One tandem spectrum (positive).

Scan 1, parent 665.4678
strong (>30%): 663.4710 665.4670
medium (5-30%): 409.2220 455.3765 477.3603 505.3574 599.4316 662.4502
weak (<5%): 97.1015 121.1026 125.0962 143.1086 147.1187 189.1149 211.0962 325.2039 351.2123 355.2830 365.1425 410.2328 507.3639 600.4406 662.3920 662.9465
By mass alone: 143.1086 C8H15O2+, 121.1026 C9H13+, 97.1015 C7H13+. No formula scored well. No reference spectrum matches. Retention time: 550 s.

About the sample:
Source: Homo sapiens
MS platform: maXis
Preparation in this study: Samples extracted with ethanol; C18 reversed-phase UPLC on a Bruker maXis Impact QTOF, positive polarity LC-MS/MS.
Clinical group: healthy late preterm infant
Material: oral cavity swab
Method: C18 RP-UPLC maXis Impact positive mode
Keywords: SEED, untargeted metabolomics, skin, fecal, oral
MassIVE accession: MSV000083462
